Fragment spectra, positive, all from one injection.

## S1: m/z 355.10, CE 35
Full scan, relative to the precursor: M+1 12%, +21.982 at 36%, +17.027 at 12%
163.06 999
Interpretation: The ion is C16H19O9+. This scan alone may not settle the call. tR 24.5 min.

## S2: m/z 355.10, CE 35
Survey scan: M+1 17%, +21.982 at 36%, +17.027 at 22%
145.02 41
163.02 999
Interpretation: Likely Chlorogenic Acid, O=C(C=Cc1ccc(O)c(O)c1)OC1CC(O)(C(=O)O)CC(O)C1O or a close isomer (C16H18O9, [M+H]+). This scan alone may not settle the call. tR 24.6 min.
Candidates for C16H18O9 [M+H]+, with the chance of each: Chlorogenic Acid, O=C(C=Cc1ccc(O)c(O)c1)OC1CC(O)(C(=O)O)CC(O)C1O, p=0.43 | Cryptochlorogenic acid, O=C(C=Cc1ccc(O)c(O)c1)OC1C(O)CC(O)(C(=O)O)CC1O, p=0.10 | 1-Caffeoylquinic acid, O=C(C=Cc1ccc(O)c(O)c1)OC1(C(=O)O)CC(O)C(O)C(O)C1, p=0.08 | O=C(C=Cc1ccc(O)c(O)c1)OC1CC(O)C(C(=O)O)C(O)C1O, p=0.03 | O=C(C=Cc1ccc(O)c(O)c1)OC(=O)C1(O)CC(O)C(O)C(O)C1, p=0.03 | other, p=0.33

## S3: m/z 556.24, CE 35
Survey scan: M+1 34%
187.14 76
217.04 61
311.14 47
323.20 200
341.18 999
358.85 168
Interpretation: Best ion formula, uncertain: C26H38NO12+. This spectrum alone may not be enough to confirm it. tR 24.6 min.

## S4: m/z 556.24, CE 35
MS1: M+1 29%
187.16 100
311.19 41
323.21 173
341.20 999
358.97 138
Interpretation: Best ion formula, uncertain: C26H38NO12+. This spectrum alone may not be enough to confirm it. tR 24.7 min.

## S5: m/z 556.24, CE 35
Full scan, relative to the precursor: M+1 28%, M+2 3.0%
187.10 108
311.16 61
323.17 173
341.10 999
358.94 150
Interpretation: Best ion formula, uncertain: C26H38NO12+. This spectrum alone may not be enough to confirm it. tR 24.7 min.

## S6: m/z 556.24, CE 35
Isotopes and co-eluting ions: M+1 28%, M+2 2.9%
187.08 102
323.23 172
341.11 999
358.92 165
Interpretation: Best ion formula, uncertain: C26H38NO12+. This spectrum alone may not be enough to confirm it. tR 24.7 min.

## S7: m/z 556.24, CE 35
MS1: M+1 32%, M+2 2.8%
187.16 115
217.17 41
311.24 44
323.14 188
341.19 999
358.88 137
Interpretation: Best ion formula, uncertain: C26H38NO12+. This spectrum alone may not be enough to confirm it. tR 24.7 min.

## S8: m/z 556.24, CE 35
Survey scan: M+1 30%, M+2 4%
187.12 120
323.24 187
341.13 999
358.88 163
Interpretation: Best ion formula, uncertain: C26H38NO12+. This spectrum alone may not be enough to confirm it. tR 24.8 min.

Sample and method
Study organism: Eucommia ulmoides
Acquired on: LTQ-FT (Thermo Fisher Scientific)
Run details: tissue: leaf; organism: Eucommia ulmoides; isolate: KDRI2022_SE33_EU0001
Project: Eucommia ulmoides leaf metabolite analysis
Accession: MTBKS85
